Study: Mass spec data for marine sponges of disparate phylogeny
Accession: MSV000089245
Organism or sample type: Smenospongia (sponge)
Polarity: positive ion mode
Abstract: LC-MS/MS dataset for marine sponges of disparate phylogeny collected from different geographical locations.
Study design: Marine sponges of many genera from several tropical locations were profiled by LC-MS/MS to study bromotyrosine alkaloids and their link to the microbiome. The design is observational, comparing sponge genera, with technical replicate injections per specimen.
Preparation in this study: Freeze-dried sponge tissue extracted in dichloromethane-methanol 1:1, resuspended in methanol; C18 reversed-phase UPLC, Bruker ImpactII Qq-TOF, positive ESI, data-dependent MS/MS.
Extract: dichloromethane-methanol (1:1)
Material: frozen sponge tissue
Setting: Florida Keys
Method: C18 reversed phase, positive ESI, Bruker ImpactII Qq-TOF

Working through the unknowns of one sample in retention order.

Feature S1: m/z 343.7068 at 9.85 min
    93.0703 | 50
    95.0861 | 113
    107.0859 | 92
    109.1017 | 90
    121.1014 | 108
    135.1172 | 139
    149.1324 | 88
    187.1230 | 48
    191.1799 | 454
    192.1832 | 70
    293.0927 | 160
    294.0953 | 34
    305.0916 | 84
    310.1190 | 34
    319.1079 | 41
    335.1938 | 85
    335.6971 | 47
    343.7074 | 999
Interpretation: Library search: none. Formula: undetermined. Low-mass fragments fit 135.1172 C10H15+, 121.1014 C9H13+, 109.1017 C8H13+, 107.0859 C8H11+, 95.0861 C7H11+, 93.0703 C7H9+.

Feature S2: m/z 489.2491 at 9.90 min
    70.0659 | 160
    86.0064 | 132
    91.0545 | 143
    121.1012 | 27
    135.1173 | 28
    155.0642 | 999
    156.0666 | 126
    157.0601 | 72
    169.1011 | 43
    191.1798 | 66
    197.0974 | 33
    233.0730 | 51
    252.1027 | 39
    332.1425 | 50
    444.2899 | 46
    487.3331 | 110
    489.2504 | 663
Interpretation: The ion is C25H39ClN2NaO4+. Another ion of the same compound would help confirm this. Much of the strong signal is not assigned to this ion.

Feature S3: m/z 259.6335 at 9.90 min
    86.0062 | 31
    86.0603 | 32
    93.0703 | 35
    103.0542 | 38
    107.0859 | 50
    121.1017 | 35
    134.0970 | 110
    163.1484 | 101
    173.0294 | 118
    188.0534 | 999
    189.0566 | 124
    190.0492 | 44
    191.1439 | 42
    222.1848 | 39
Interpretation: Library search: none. Formula: undetermined.

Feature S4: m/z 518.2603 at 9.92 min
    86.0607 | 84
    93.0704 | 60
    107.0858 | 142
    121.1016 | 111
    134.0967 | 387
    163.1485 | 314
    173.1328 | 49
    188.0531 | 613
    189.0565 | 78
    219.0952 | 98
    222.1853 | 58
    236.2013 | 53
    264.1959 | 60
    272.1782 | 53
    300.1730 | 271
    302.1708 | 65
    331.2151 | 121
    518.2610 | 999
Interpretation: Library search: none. Formula: undetermined. Low-mass fragments fit 173.1328 C13H17+, 163.1485 C12H19+, 134.0967 C9H12N+, 121.1016 C9H13+, 107.0858 C8H11+, 93.0704 C7H9+, 86.0607 C4H8NO+.

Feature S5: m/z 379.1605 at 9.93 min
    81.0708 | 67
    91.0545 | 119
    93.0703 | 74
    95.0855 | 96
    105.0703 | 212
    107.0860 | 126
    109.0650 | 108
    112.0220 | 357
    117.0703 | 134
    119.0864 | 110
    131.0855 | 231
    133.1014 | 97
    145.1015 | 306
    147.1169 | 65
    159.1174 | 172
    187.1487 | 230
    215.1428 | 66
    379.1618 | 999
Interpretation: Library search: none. Formula: undetermined. Low-mass fragments fit 159.1174 C12H15+, 147.1169 C11H15+, 145.1015 C11H13+, 133.1014 C10H13+, 131.0855 C10H11+, 119.0864 C9H11+, 117.0703 C9H9+, 107.0860 C8H11+, 105.0703 C8H9+, 95.0855 C7H11+, 93.0703 C7H9+, 91.0545 C7H7+, 81.0708 C6H9+.

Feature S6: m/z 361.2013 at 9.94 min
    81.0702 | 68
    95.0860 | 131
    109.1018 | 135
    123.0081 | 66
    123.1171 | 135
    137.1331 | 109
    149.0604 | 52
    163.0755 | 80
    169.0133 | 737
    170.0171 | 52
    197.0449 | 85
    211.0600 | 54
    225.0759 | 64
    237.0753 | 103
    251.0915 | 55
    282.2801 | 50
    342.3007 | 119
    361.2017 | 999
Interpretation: C21H29O5+; most likely C21H28O5 as [M+H]+. No structure assigned.
Peaks: 81.0702 C6H9+; 95.0860 C7H11+; 109.1018 C8H13+; 123.1171 C9H15+; 137.1331 C10H17+; 149.0604 C9H9O2+; 163.0755 C10H11O2+; 169.0133 C7H5O5+; 197.0449 C9H9O5+; 211.0600 C10H11O5+; 225.0759 C11H13O5+; 237.0753 C12H13O5+; 251.0915 C13H15O5+; 361.2017 precursor

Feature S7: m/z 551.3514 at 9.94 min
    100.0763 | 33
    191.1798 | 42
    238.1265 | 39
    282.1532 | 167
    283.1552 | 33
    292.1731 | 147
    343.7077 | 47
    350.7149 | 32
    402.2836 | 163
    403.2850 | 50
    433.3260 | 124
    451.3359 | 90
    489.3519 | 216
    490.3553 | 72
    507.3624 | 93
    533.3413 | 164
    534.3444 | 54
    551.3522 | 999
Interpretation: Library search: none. Tentative formulas, best first: C30H51N2O5S+ (90% of fragment height). Mass differences fit H2O to 533.3413, CO2 to 507.3624. Low-mass fragments fit 100.0763 C5H10NO+.

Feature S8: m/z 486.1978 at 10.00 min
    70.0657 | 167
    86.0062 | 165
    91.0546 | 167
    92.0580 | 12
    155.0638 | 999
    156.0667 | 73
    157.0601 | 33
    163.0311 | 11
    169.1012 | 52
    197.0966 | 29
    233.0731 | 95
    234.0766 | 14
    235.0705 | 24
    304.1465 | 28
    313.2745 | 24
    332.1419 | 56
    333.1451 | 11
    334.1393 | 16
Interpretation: Likely CC(=CCC(=CCl)Cc1ccccc1)C(=O)NC(C(=O)N1CCCC1c1nccs1)C(C)C (C26H32ClN3O2S, [M+H]+). Class: Carboxylic acids and derivatives.
Peaks: 70.0657 C4H8N+ pyrrolinium (proline/pyrrolidine immonium); 86.0062 C3H4NS+; 91.0546 C7H7+ benzyl/tropylium; 155.0638 C7H11N2S+ (*N1CCCC1c1nccs1); 169.1012 C13H13+
Structure candidates for C26H32ClN3O2S [M+H]+, most likely first: CC(=CCC(=CCl)Cc1ccccc1)C(=O)NC(C(=O)N1CCCC1c1nccs1)C(C)C: 76%; other: 24%

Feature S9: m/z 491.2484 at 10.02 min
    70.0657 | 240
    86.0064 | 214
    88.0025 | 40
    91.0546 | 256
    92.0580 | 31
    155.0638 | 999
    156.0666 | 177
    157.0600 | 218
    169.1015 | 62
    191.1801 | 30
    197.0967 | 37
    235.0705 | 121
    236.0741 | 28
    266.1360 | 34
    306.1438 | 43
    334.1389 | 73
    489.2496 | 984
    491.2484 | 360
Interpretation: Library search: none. Formula: undetermined. Low-mass fragments fit 169.1015 C13H13+, 91.0546 C7H7+, 70.0657 C4H8N+.

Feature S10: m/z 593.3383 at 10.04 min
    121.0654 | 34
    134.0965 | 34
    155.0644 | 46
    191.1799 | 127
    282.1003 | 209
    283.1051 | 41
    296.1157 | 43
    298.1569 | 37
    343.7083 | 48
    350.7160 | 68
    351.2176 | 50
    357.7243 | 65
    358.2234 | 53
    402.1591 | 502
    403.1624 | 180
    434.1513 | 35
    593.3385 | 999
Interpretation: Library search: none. Formula: undetermined. Low-mass fragments fit 134.0965 C9H12N+, 121.0654 C8H9O+.

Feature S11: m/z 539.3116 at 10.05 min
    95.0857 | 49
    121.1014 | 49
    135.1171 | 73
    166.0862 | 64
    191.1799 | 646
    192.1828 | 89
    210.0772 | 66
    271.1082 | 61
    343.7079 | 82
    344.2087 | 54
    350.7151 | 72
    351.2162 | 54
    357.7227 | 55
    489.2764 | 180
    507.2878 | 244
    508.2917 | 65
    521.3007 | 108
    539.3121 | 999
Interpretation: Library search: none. Tentative formulas, best first: C31H43N2O6+ (82% of fragment height). Mass differences fit H2O to 521.3007, CH4O to 507.2878. Low-mass fragments fit 135.1171 C10H15+, 121.1014 C9H13+, 95.0857 C7H11+.

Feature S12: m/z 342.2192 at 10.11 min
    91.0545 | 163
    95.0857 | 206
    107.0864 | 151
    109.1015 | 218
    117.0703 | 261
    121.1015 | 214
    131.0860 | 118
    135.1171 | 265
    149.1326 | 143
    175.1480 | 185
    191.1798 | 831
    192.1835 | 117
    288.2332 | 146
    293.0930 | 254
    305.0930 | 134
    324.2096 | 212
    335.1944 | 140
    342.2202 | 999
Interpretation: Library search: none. Tentative formulas, best first: C18H33NO3P+ (77% of fragment height). Mass differences fit H2O to 324.2096. Low-mass fragments fit 149.1326 C11H17+, 135.1171 C10H15+, 131.0860 C10H11+, 121.1015 C9H13+, 117.0703 C9H9+, 109.1015 C8H13+, 107.0864 C8H11+, 95.0857 C7H11+, 91.0545 C7H7+.

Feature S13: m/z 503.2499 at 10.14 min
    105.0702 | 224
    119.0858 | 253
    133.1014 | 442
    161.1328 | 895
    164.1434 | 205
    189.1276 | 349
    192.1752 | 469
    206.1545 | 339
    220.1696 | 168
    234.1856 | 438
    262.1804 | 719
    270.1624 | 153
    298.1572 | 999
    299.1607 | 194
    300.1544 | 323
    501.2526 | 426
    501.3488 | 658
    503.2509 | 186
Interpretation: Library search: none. Formula: undetermined. Low-mass fragments fit 164.1434 C11H18N+, 161.1328 C12H17+, 133.1014 C10H13+, 119.0858 C9H11+, 105.0702 C8H9+.

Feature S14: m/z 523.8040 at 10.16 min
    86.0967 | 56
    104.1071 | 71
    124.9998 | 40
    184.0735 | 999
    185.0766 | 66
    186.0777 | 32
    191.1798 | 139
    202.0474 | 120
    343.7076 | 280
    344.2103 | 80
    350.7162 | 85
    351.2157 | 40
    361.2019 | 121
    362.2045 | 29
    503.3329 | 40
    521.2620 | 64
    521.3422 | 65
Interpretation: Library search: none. Formula: undetermined. Low-mass fragments fit 104.1071 C5H14NO+, 86.0967 C5H12N+.

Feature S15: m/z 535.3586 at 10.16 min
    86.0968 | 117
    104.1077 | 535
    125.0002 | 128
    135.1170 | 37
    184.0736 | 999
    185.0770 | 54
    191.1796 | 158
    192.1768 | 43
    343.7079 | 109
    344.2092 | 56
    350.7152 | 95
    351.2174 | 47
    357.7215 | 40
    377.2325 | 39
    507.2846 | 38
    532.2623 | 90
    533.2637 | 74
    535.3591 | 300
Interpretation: A weak lead: LPC 19:2, C27H52NO7P, [M+H]+. What was isolated is the M+1 isotope of that ion.

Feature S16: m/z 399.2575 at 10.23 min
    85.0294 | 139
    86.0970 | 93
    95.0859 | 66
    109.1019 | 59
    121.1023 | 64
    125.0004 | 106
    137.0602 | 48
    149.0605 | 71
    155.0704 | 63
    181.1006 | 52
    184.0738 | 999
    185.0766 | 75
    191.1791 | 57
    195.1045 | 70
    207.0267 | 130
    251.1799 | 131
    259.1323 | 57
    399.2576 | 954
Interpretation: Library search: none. Formula: undetermined. Low-mass fragments fit 121.1023 C9H13+, 109.1019 C8H13+, 95.0859 C7H11+, 86.0970 C5H12N+, 85.0294 C4H5O2+.

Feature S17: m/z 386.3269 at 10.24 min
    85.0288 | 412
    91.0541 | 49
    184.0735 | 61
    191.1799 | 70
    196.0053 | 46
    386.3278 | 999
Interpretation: Best ion formula, uncertain: C22H44NO4+. A better scan would help confirm this.
Peaks: 85.0288 C4H5O2+; 91.0541 C7H7+; 386.3278 precursor

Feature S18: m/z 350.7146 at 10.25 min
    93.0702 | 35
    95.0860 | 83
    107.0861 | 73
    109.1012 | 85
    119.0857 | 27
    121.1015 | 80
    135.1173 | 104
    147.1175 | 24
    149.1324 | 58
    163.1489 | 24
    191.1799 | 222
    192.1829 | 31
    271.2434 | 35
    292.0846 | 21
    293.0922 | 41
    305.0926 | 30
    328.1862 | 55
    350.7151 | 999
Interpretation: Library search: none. Formula: undetermined. Low-mass fragments fit 149.1324 C11H17+, 147.1175 C11H15+, 135.1173 C10H15+, 121.1015 C9H13+, 119.0857 C9H11+, 109.1012 C8H13+, 107.0861 C8H11+, 95.0860 C7H11+, 93.0702 C7H9+.

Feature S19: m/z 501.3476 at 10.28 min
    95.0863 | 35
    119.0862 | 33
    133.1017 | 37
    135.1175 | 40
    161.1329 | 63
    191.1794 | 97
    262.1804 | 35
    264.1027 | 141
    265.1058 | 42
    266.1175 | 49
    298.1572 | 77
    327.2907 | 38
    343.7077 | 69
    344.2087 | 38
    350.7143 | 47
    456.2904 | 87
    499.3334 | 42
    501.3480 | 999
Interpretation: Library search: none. Formula: undetermined. Mass differences fit C2H7N to 456.2904. Low-mass fragments fit 161.1329 C12H17+, 135.1175 C10H15+, 133.1017 C10H13+, 119.0862 C9H11+, 95.0863 C7H11+.

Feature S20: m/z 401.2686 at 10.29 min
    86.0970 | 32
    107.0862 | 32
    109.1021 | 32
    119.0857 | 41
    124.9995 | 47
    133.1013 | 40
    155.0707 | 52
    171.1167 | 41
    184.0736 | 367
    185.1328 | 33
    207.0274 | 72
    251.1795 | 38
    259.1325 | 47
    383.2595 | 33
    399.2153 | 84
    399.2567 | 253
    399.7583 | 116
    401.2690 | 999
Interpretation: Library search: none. Formula: undetermined. Low-mass fragments fit 171.1167 C13H15+, 155.0707 C8H11O3+, 133.1013 C10H13+, 119.0857 C9H11+, 109.1021 C8H13+, 107.0862 C8H11+, 86.0970 C5H12N+.

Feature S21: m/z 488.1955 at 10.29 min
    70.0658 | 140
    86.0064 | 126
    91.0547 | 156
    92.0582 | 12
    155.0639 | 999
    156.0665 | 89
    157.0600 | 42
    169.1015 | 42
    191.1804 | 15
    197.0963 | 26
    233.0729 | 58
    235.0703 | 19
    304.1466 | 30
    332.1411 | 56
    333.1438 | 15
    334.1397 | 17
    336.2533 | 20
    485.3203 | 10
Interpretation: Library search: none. Formula: undetermined. Low-mass fragments fit 91.0547 C7H7+, 70.0658 C4H8N+.

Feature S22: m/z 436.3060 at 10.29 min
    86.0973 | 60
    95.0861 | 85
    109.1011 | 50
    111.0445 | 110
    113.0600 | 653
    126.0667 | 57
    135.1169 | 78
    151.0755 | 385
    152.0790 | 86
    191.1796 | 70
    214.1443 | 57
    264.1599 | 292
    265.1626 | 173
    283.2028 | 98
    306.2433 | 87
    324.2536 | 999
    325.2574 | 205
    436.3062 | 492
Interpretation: Best ion formula, uncertain: C25H42NO5+.
Peaks: 86.0973 C5H12N+; 95.0861 C7H11+; 109.1011 C8H13+; 111.0445 C6H7O2+; 113.0600 C6H9O2+; 135.1169 C10H15+; 151.0755 C9H11O2+; 214.1443 C11H20NO3+; 264.1599 C15H22NO3+; 306.2433 C19H32NO2+; 324.2536 C19H34NO3+; 436.3062 precursor

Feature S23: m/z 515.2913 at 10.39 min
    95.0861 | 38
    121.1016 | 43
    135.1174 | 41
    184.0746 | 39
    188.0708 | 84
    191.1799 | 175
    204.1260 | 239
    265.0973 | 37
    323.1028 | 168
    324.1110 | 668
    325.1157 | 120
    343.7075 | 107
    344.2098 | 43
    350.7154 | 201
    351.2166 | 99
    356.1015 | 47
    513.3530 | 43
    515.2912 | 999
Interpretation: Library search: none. Formula: undetermined. Low-mass fragments fit 135.1174 C10H15+, 121.1016 C9H13+, 95.0861 C7H11+.

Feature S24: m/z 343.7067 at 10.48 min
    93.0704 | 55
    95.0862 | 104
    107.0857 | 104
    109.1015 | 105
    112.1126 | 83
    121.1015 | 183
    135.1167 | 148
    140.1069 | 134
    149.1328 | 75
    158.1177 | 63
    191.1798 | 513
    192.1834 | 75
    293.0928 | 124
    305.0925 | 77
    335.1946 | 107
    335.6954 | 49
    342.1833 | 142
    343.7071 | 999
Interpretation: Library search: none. Formula: undetermined. Low-mass fragments fit 135.1167 C10H15+, 121.1015 C9H13+, 112.1126 C7H14N+, 109.1015 C8H13+, 107.0857 C8H11+, 95.0862 C7H11+, 93.0704 C7H9+.

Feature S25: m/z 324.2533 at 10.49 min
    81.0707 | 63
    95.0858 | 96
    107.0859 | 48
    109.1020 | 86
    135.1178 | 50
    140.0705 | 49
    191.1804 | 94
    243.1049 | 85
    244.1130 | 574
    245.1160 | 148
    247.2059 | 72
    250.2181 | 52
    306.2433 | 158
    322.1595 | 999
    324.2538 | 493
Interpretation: Best ion formula, uncertain: C19H34NO3+. Much of the strong signal is not assigned to this ion.
